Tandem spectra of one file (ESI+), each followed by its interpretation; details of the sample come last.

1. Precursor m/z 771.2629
+++, >30%: [550.175 [C20H33NNaO15+] 771.266 [precursor]]
++, 5-30%: [164.930 226.069 [C8H13NNaO5+] 244.079 [C8H15NNaO6+] 347.096 [C12H20NaO10+] 388.122 [C14H23NNaO10+] 406.133 [C14H25NNaO11+] 551.178 568.186 [C20H35NNaO16+] 670.218]
+, <5%: [96.922 124.037 132.987 [C2HN2O5+] 164.030 164.921 185.042 [C6H10NaO5+] 204.087 245.083 305.084 306.861 322.003 354.077 365.106 389.126 467.138 569.190 753.255]
Annotation: Likely formula C28H48N2O21 ([M+Na]+, ion C28H48N2NaO21+). Likely class: Organooxygen compounds. (p = 0.97). Retention time: 52 s.
Possible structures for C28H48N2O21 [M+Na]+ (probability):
  CC(=O)NC1C(O)OC(CO)C(OC2OC(COC3OC(CO)C(O)C(O)C3NC(C)=O)C(O)C(OC3OC(CO)C(O)C(O)C3O)C2O)C1O (8%)
  alpha-Manp-(1->3)-Manp-(1->4)-GlcpNAc-(1->4)-GlcpNAc, CC(=O)NC1C(O)OC(CO)C(OC2OC(CO)C(OC3OC(CO)C(O)C(OC4OC(CO)C(O)C(O)C4O)C3O)C(O)C2NC(C)=O)C1O (7%)
  Glycan Man2a, CC(=O)NC1C(O)OC(CO)C(OC2OC(CO)C(OC3OC(COC4OC(CO)C(O)C(O)C4O)C(O)C(O)C3O)C(O)C2NC(C)=O)C1O (6%)
  CC(=O)NC1C(O)OC(CO)C(OC2OC(CO)C(O)C(OC3OC(CO)C(OC4OC(CO)C(O)C(O)C4NC(C)=O)C(O)C3O)C2O)C1O (5%)
  CC(=O)NC1C(O)OC(CO)C(OC2OC(CO)C(O)C(OC3OC(CO)C(O)C(O)C3NC(C)=O)C2OC2OC(CO)C(O)C(O)C2O)C1O (in silico) (5%)
  none of these (69%)

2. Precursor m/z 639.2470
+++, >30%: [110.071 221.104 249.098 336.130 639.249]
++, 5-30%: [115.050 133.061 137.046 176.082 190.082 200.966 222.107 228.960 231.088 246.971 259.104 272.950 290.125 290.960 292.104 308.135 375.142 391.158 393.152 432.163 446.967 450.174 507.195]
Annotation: Low-mass fragments fit 137.046 C5H5N4O+, 115.050 C4H7N2O2+, 110.071 C5H8N3+. Often a marker: 110.071 (histidine immonium); isomers are possible. Retention time: 56 s.

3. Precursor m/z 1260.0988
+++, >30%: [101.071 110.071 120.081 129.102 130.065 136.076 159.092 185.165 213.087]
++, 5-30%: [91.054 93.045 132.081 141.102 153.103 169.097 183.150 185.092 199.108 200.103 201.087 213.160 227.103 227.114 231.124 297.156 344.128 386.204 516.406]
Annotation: Low-mass fragments fit 169.097 C8H13N2O2+, 159.092 C10H11N2+, 153.103 C8H13N2O+, 141.102 C7H13N2O+, 136.076 C8H10NO+, 132.081 C9H10N+, 130.065 C9H8N+, 129.102 C6H13N2O+, 120.081 C8H10N+, 110.071 C5H8N3+, 101.071 C4H9N2O+, 93.045 C5H5N2+, 91.054 C7H7+. Often a marker: 159.092 (tryptophan immonium), 136.076 (tyrosine immonium), 130.065 (indole methylene); isomers are possible. Retention time: 3135 s.

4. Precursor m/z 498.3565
+++, >30%: [104.107 [C5H14NO+]]
++, 5-30%: [86.097 [C5H12N+] 125.000 [C2H6O4P+] 184.073 [C5H15NO4P+] 498.356 [precursor]]
+, <5%: [60.081 105.110]
Annotation: Likely formula C24H52NO7P ([M+H]+, ion C24H53NO7P+). (p = 0.98). Retention time: 3343 s.
Possible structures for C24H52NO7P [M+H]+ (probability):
  1-O-(1-hydroxyhexadecyl)-glycero-3-phosphocholine, CCCCCCCCCCCCCCCC(O)OCC(O)COP(=O)([O-])OCC[N+](C)(C)C (30%)
  CCCCCCCCCCCCCCC(O)COCC(O)COP(=O)([O-])OCC[N+](C)(C)C (in silico) (3%)
  none of these (67%)

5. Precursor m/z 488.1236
+++, >30%: [69.034 [C4H5O+] 87.044 [C4H7O2+] 129.018 [C5H5O4+] 129.102 215.055 [C9H11O6+] 226.119 243.050 [C10H11O7+] 261.060 [C10H13O8+] 279.071 [C10H15O9+]]
++, 5-30%: [70.065 84.081 86.097 88.039 105.055 [C4H9O3+] 123.065 [C4H11O4+] 139.003 147.029 [C5H7O5+] 155.034 [C7H7O4+] 157.013 [C6H5O5+] 197.045 [C9H9O5+] 244.129 298.942 407.082 [C15H19O13+ (CH7NO3 lost)] 447.347 453.088 [C16H21O15+ (H2O + NH3 lost)]]
+, <5%: [110.071 233.066 [C9H13O7+] 435.078 [C16H19O14+ (2 H2O + NH3 lost)]]
Annotation: Likely formula C16H22O16 ([M+NH4]+, ion C16H26NO16+). (p = 0.94). Retention time: 86 s.
Possible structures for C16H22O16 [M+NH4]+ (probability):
  O=C(O)CC(O)(CC(=O)OCC(O)C(O)COC(=O)CC(O)(CC(=O)O)C(=O)O)C(=O)O (in silico) (13%)
  none of these (87%)

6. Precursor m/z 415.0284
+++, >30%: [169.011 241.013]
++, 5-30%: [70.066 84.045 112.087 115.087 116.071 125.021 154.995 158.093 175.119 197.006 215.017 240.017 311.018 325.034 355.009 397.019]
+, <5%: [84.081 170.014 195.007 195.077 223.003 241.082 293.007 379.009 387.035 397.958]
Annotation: Neutral losses: H2O to 397.019. Low-mass fragments fit 158.093 C6H12N3O2+, 116.071 C5H10NO2+, 115.087 C5H11N2O+, 112.087 C5H10N3+, 84.045 C4H6NO+, 70.066 C4H8N+. Often a marker: 70.066 (proline immonium); isomers are possible. Retention time: 60 s.

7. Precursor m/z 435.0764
+++, >30%: [69.034 [C4H5O+] 87.044 [C4H7O2+] 129.018 [C5H5O4+] 139.003 157.013 [C6H5O5+] 215.055 [C9H11O6+] 243.050 [C10H11O7+ (C6H8O7 lost)]]
++, 5-30%: [105.055 [C4H9O3+] 111.008 [C5H3O3+] 115.039 [C5H7O3+] 147.029 [C5H7O5+] 155.034 [C7H7O4+] 197.045 [C9H9O5+] 225.040 [C10H9O6+] 233.066 [C9H13O7+] 261.060 [C10H13O8+ (C6H6O6 lost)] 371.061 [C15H15O11+ (CH2O2 + H2O lost)]]
+, <5%: [59.050 68.997 [C3HO2+] 129.055 130.022 169.097 175.024 199.060 201.069 244.053 353.051 389.072]
Annotation: Likely formula C16H18O14 ([M+H]+, ion C16H19O14+). (p = 0.74). Retention time: 76 s.
Possible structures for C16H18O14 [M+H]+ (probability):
  O=C(CC1(O)CC(=O)OC1=O)OCC(O)C(O)COC(=O)CC1(O)CC(=O)OC1=O (in silico) (7%)
  O=C(O)CC(O)(CC(=O)OCC#CCOC(=O)CC(O)(CC(=O)O)C(=O)O)C(=O)O (in silico) (4%)
  none of these (89%)

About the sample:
Species: Micrurus clarki
Instrument: Q Exactive
Preparation in this study: Venom analysed by top-down LC-MS/MS on a Q Exactive, either native or after disulfide reduction.
Material: venom
Treatment: native (no reduction)
Study: Micrurus Top-down Venom Proteomics
MassIVE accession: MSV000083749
